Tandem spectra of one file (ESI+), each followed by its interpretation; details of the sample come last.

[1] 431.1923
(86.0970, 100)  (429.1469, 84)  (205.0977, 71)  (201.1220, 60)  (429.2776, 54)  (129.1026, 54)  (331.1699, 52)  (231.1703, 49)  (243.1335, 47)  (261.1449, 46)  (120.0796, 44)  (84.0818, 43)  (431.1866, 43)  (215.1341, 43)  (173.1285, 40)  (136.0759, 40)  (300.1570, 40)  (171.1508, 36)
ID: Ion formula probably C21H27N4O6+. Observed at 149 s.

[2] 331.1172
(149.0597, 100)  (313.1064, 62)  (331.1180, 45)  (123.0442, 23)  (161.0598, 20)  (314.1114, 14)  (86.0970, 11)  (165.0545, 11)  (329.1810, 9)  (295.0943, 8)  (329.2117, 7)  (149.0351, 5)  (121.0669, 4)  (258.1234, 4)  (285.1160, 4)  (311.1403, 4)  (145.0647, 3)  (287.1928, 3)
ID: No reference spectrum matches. Formula: undetermined. Neutral losses: H2O to 313.1064. Low-mass fragments fit 123.0442 C7H7O2+. Observed at 149 s.

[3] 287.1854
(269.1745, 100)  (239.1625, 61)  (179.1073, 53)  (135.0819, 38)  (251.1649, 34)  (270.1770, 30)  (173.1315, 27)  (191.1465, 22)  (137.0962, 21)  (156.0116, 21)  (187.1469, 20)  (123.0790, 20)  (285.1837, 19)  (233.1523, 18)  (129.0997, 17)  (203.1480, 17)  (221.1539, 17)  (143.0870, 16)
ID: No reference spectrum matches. Formula: undetermined. Neutral losses: H2O to 269.1745, 2 H2O to 251.1649. Low-mass fragments fit 137.0962 C9H13O+. Observed at 151 s.

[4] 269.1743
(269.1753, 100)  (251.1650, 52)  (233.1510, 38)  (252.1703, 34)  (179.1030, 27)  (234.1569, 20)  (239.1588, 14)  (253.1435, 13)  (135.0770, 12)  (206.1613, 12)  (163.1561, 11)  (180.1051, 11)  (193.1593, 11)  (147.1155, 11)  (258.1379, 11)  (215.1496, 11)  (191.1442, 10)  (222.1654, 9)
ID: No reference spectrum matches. Formula: undetermined. Observed at 151 s.

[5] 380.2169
(86.0963, 100)(C5H12N+)  (215.1381, 90)(C10H19N2O3+)  (187.1427, 82)  (378.2090, 70)  (380.2116, 47)  (136.0757, 47)(C8H10NO+)  (378.1656, 46)  (378.2451, 30)  (159.0941, 28)  (120.0798, 24)(C8H10N+)  (117.0721, 23)  (231.1235, 21)(C11H19O5+)  (261.1637, 21)  (121.0639, 20)(C8H9O+)  (338.8604, 20)  (249.1268, 19)(C18H17O+)  (283.1605, 19)  (216.1375, 19)(C14H18NO+)
ID: Ion formula probably C19H30N3O5+. This scan alone may not settle the call. Confidence 0.74. Observed at 152 s.

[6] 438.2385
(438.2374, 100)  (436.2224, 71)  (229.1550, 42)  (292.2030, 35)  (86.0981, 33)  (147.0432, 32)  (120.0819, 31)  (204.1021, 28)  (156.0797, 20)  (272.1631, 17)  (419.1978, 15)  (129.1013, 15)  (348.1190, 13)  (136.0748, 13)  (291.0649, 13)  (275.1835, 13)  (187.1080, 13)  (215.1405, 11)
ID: Ion formula probably C25H32N3O4+. This scan alone may not settle the call. Observed at 152 s.

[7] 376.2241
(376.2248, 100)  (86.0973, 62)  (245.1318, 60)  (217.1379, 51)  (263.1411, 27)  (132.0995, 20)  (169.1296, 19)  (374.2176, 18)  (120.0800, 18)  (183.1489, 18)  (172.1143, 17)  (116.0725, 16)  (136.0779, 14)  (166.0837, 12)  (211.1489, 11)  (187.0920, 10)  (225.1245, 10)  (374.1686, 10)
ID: Ion formula probably C20H30N3O4+. This scan alone may not settle the call. Observed at 153 s.

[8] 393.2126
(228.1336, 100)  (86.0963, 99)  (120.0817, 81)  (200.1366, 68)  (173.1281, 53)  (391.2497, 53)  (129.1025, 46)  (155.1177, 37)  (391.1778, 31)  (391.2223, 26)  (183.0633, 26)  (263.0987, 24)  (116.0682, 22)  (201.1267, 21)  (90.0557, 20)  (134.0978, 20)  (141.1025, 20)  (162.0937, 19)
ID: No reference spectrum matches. Formula: undetermined. Low-mass fragments fit 173.1281 C8H17N2O2+, 155.1177 C8H15N2O+, 141.1025 C7H13N2O+, 129.1025 C6H13N2O+, 86.0963 C5H12N+. Possible markers: 86.0963 (leucine or isoleucine immonium). Observed at 153 s.

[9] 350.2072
(185.1276, 100)(C9H17N2O2+)  (157.1332, 66)(C8H17N2O+)  (86.0971, 35)(C5H12N+)  (166.0848, 28)  (120.0816, 28)(C8H10N+)  (350.2068, 15)(C18H28N3O4+ precursor)  (158.1353, 10)  (348.2143, 8)  (219.1151, 6)  (186.1319, 6)  (348.1331, 6)  (348.1631, 6)  (148.0735, 6)  (191.1162, 6)  (130.0675, 5)  (342.1583, 5)  (197.1317, 5)(C15H17+)  (279.1686, 5)
ID: The ion is C18H28N3O4+. This scan alone may not settle the call. Confidence 0.90. Observed at 155 s.
Candidates for C18H27N3O4 [M+H]+, with the chance of each: Leu-Ala-Phe, CC(C)CC(N)C(=O)NC(C)C(=O)NC(Cc1ccccc1)C(=O)O: 0.12 | Ala-Leu-Phe, CC(C)CC(NC(=O)C(C)N)C(=O)NC(Cc1ccccc1)C(=O)O: 0.09 | Ala-Ile-Phe, CCC(C)C(NC(=O)C(C)N)C(=O)NC(Cc1ccccc1)C(=O)O: 0.09 | Ile-Ala-Phe, CCC(C)C(N)C(=O)NC(C)C(=O)NC(Cc1ccccc1)C(=O)O: 0.05 | not listed: 0.65

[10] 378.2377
(213.1585, 100)  (185.1640, 77)(C10H21N2O+)  (86.0967, 49)(C5H12N+)  (378.2373, 42)(C20H32N3O4+ precursor)  (120.0808, 24)(C8H10N+)  (376.2257, 22)  (217.1363, 21)  (265.1556, 16)  (166.0866, 12)(C9H12NO2+)  (279.1712, 10)  (214.1626, 9)  (376.1851, 9)  (219.1475, 8)  (229.1530, 8)  (323.2585, 7)  (116.0695, 6)  (245.1291, 5)(C14H17N2O2+)  (266.1591, 5)
ID: C20H32N3O4+; most likely C20H31N3O4 as [M+H]+. No structure assigned. This scan alone may not settle the call. Confidence 0.71. Observed at 156 s.
Candidates for C20H31N3O4 [M+H]+, with the chance of each: Val-Ile-Phe, CCC(C)C(NC(=O)C(N)C(C)C)C(=O)NC(Cc1ccccc1)C(=O)O: 0.06 | Leu-Val-Phe, CC(C)CC(N)C(=O)NC(C(=O)NC(Cc1ccccc1)C(=O)O)C(C)C: 0.06 | Ile-Val-Phe, CCC(C)C(N)C(=O)NC(C(=O)NC(Cc1ccccc1)C(=O)O)C(C)C: 0.05 | Val-Leu-Phe, CC(C)CC(NC(=O)C(N)C(C)C)C(=O)NC(Cc1ccccc1)C(=O)O: 0.03 | not listed: 0.80

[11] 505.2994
(229.1543, 100)(C11H21N2O3+)  (136.0768, 23)  (86.0969, 14)(C5H12N+)  (505.3000, 12)(C26H41N4O6+ precursor)  (230.1565, 10)  (249.1592, 9)(C14H21N2O2+)  (215.1391, 4)(C10H19N2O3+)  (183.1478, 4)  (120.0818, 4)  (261.1462, 3)  (277.1510, 3)  (147.1141, 3)  (217.1326, 3)  (503.2301, 3)  (201.1211, 2)  (502.2775, 2)  (128.0722, 2)  (250.1656, 2)
ID: Tentatively CCC(C)C(NC(=O)C1CCCN1C(=O)C(NC(=O)C(N)Cc1ccc(O)cc1)C(C)CC)C(=O)O or a related isomer (C26H40N4O6, [M+H]+). Confidence 0.52. Observed at 158 s.
Candidates for C26H40N4O6 [M+H]+, with the chance of each: CCC(C)C(NC(=O)C1CCCN1C(=O)C(NC(=O)C(N)Cc1ccc(O)cc1)C(C)CC)C(=O)O: 0.38 | CCC(C)C(NC(=O)C1CCCN1C(=O)C(CC(C)C)NC(=O)C(N)Cc1ccc(O)cc1)C(=O)O (in silico): 0.03 | CCC(C)C(NC(=O)C(N)Cc1ccc(O)cc1)C(=O)N1CCCC1C(=O)NC(CC(C)C)C(=O)O (in silico): 0.03 | not listed: 0.56

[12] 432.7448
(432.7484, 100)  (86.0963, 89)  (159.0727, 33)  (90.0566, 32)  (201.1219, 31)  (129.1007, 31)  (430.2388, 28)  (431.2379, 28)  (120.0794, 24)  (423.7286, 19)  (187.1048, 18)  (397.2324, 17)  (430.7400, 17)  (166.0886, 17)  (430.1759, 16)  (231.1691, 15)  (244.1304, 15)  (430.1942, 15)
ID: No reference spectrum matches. Formula: undetermined. Low-mass fragments fit 86.0963 C5H12N+. Possible markers: 86.0963 (leucine or isoleucine immonium). Observed at 159 s.

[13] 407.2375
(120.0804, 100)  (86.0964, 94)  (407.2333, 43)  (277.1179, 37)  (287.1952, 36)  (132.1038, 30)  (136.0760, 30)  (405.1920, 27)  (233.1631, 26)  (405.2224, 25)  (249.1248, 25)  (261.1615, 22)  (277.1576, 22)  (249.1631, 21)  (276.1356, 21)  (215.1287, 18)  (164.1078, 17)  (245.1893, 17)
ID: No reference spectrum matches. Formula: undetermined. Low-mass fragments fit 136.0760 C8H10NO+, 120.0804 C8H10N+, 86.0964 C5H12N+. Possible markers: 136.0760 (tyrosine immonium), 120.0804 (phenylalanine immonium), 86.0964 (leucine or isoleucine immonium). Observed at 160 s.

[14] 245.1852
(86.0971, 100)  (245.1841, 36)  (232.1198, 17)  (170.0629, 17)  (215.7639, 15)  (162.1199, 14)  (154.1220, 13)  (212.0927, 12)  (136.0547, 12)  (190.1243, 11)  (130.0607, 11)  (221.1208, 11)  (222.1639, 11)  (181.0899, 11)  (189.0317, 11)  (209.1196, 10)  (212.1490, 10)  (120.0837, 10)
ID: The ion is C12H25N2O3+. This scan alone may not settle the call. Observed at 160 s.

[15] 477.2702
(120.0815, 100)(C8H10N+)  (263.1419, 99)  (477.2695, 76)(C24H37N4O6+ precursor)  (187.1436, 64)(C9H19N2O2+)  (215.1383, 48)(C10H19N2O3+)  (86.0973, 48)(C5H12N+)  (362.2063, 37)(C19H28N3O4+)  (475.2310, 35)  (116.0714, 25)(C5H10NO2+)  (475.2743, 24)  (363.2081, 23)  (118.0862, 17)(C5H12NO2+)  (201.1256, 17)(C12H15N3+•)  (462.2503, 17)  (475.7601, 16)  (189.0401, 16)  (216.1416, 16)  (459.2290, 16)
ID: Ion formula probably C24H37N4O6+. Confidence 0.87. Observed at 161 s.

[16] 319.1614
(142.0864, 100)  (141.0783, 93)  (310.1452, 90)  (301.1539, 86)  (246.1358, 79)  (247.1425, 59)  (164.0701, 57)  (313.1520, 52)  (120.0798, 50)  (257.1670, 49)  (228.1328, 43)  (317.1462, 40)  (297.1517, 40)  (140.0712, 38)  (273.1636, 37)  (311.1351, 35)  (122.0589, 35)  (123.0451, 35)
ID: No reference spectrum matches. Formula: undetermined. Low-mass fragments fit 142.0864 C7H12NO2+. Observed at 161 s.

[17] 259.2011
(86.0959, 100)(C5H12N+)  (259.2008, 98)(C13H27N2O3+ precursor)  (146.1182, 54)(C7H16NO2+)  (214.0840, 20)  (240.1109, 14)  (236.0982, 13)  (87.1042, 12)  (243.1277, 11)  (95.0826, 11)  (242.1440, 10)  (250.2046, 10)  (241.1460, 10)  (159.1433, 8)  (95.0523, 8)  (166.0911, 7)  (251.1354, 7)  (82.0429, 7)  (107.0473, 7)
ID: Ion formula probably C13H27N2O3+. Class: Carboxylic acids and derivatives. Confidence 0.59. Observed at 162 s.
Candidates for C13H26N2O3 [M+H]+, with the chance of each: Leu-leu-ome, COC(=O)C(CC(C)C)NC(=O)C(N)CC(C)C: 0.14 | CCC(C)C(NC(=O)C(N)CC(C)C)C(=O)OC (in silico): 0.03 | not listed: 0.83

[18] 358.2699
(86.0961, 100)(C5H12N+)  (227.1740, 58)  (199.1798, 45)(C11H23N2O+)  (245.1858, 22)(C12H25N2O3+)  (358.2701, 18)(C18H36N3O4+ precursor)  (356.2118, 13)  (174.1189, 9)  (196.1287, 9)(C6H18N3O4+)  (110.0703, 8)(C5H8N3+)  (246.1111, 8)  (120.0796, 8)  (256.1415, 7)  (200.1841, 7)  (270.1797, 7)  (148.0842, 7)  (130.0837, 7)  (140.0705, 7)(C7H10NO2+)  (338.1262, 7)
ID: C18H36N3O4+; most likely C18H35N3O4 as [M+H]+. No structure assigned. Confidence 0.82. Observed at 164 s.
Candidates for C18H35N3O4 [M+H]+, with the chance of each: Leu-leu-leu, CC(C)CC(N)C(=O)NC(CC(C)C)C(=O)NC(CC(C)C)C(=O)O: 0.20 | Ile-Ile-Ile, CCC(C)C(N)C(=O)NC(C(=O)NC(C(=O)O)C(C)CC)C(C)CC: 0.08 | Leu-Ile-Ile, CCC(C)C(NC(=O)C(NC(=O)C(N)CC(C)C)C(C)CC)C(=O)O: 0.07 | Leu-Leu-Ile, CCC(C)C(NC(=O)C(CC(C)C)NC(=O)C(N)CC(C)C)C(=O)O: 0.06 | Leu-Ile-Leu, CCC(C)C(NC(=O)C(N)CC(C)C)C(=O)NC(CC(C)C)C(=O)O: 0.05 | not listed: 0.54

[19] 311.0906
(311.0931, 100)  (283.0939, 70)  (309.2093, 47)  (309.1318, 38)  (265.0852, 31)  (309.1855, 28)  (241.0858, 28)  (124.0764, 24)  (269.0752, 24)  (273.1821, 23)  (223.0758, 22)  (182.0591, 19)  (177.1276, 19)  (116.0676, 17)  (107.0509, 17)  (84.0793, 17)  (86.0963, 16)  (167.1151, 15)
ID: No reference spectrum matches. Formula: undetermined. Neutral losses: CH2O2 to 265.0852. Low-mass fragments fit 86.0963 C5H12N+. Possible markers: 86.0963 (leucine or isoleucine immonium). Observed at 165 s.

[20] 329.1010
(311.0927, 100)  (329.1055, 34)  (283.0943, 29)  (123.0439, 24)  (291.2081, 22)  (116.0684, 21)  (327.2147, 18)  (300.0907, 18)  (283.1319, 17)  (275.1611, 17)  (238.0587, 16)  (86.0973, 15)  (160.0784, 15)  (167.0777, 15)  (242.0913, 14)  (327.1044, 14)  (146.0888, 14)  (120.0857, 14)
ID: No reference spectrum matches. Formula: undetermined. Low-mass fragments fit 123.0439 C7H7O2+. Observed at 166 s.

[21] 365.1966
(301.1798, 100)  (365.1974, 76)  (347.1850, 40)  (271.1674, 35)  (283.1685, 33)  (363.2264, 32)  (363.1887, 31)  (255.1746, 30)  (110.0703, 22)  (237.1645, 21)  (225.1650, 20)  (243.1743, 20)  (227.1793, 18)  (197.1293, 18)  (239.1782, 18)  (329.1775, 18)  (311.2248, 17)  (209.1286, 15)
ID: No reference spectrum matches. Formula: undetermined. Neutral losses: H2O to 347.1850, CH2O2 + H2O to 301.1798. Observed at 167 s.

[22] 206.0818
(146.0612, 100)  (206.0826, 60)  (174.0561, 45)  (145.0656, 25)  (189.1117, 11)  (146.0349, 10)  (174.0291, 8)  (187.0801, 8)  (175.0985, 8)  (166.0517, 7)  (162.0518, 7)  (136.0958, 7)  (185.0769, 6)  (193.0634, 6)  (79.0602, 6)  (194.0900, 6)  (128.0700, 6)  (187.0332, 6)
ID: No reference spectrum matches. Formula: undetermined. Neutral losses: CH4O to 174.0561, C2H4O2 to 146.0612. Observed at 168 s.

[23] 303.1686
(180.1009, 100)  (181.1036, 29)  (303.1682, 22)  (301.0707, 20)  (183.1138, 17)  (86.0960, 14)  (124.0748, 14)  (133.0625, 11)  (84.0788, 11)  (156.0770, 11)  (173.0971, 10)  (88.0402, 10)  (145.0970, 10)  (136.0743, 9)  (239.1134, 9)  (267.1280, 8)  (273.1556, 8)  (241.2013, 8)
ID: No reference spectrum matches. Formula: undetermined. Low-mass fragments fit 145.0970 C6H13N2O2+, 86.0960 C5H12N+. Observed at 168 s.

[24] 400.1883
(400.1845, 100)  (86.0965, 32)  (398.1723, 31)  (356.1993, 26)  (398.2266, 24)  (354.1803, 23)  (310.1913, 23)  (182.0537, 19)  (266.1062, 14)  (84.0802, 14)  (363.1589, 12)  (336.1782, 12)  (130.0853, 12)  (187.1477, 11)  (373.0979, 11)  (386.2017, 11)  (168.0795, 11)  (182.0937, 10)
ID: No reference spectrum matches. Formula: undetermined. Neutral losses: CO2 to 356.1993. Low-mass fragments fit 86.0965 C5H12N+, 84.0802 C5H10N+. Possible markers: 86.0965 (leucine or isoleucine immonium), 84.0802 (lysine or pipecolate immonium). Observed at 168 s.

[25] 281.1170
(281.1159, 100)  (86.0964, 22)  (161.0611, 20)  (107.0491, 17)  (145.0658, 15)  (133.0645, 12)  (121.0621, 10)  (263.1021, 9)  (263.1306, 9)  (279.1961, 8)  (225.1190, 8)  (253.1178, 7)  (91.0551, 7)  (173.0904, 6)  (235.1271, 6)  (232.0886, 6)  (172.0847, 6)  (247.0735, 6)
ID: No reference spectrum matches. Formula: undetermined. Low-mass fragments fit 107.0491 C7H7O+, 86.0964 C5H12N+. Possible markers: 86.0964 (leucine or isoleucine immonium). Observed at 169 s.

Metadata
Sample origin: Mus musculus
Instrument: maXis
Material: cecum
Treatment: saline control
Data set: CalTech murine model autism study
